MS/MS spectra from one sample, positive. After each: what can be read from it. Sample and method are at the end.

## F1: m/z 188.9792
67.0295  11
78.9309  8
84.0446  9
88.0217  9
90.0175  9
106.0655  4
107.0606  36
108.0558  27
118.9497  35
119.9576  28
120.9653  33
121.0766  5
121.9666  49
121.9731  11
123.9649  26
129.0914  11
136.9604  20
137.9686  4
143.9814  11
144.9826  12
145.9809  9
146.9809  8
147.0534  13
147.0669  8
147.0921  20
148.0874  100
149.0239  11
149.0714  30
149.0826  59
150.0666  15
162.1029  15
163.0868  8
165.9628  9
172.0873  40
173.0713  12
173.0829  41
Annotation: Formula: undetermined. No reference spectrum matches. It comes off at 5.9 min.

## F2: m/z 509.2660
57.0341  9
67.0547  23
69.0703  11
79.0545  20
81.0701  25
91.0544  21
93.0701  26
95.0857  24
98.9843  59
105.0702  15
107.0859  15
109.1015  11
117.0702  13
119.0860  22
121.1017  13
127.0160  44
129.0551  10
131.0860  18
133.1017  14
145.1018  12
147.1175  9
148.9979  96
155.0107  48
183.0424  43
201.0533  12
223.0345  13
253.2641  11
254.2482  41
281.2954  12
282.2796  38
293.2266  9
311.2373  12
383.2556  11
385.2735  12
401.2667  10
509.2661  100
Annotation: Ion C25H43NaO7P+, likely [M+Na]+ of C25H43O7P; structure open. This ion alone may not settle the call. It comes off at 5.9 min.
Fragment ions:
509.2661 = C25H43NaO7P+ precursor
401.2667 = C23H38NaO4+
385.2735 = C23H38NaO3+
311.2373 = C22H31O+
293.2266 = C22H29+
223.0345 = C5H13NaO6P+
148.9979 = C2H7NaO4P+
147.1175 = C11H15+
145.1018 = C11H13+
133.1017 = C10H13+
131.0860 = C10H11+
129.0551 = C6H9O3+
121.1017 = C9H13+
119.0860 = C9H11+
117.0702 = C9H9+
109.1015 = C8H13+
107.0859 = C8H11+
105.0702 = C8H9+
95.0857 = C7H11+
93.0701 = C7H9+
91.0544 = C7H7+
81.0701 = C6H9+
79.0545 = C6H7+
69.0703 = C5H9+
67.0547 = C5H7+
57.0341 = C3H5O+

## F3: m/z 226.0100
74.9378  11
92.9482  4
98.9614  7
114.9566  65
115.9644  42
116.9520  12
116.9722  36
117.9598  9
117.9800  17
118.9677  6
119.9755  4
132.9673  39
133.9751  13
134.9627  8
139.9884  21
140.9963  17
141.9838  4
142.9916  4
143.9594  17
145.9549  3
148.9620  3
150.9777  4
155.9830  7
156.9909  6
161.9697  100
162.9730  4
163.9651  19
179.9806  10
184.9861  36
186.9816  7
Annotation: Reads as inorganic or metal-containing ion. It comes off at 5.9 min.

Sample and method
Sample origin: Mus musculus
Mass spectrometer: Q Exactive
Study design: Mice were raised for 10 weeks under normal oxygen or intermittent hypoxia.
Run details: material: aorta
Study: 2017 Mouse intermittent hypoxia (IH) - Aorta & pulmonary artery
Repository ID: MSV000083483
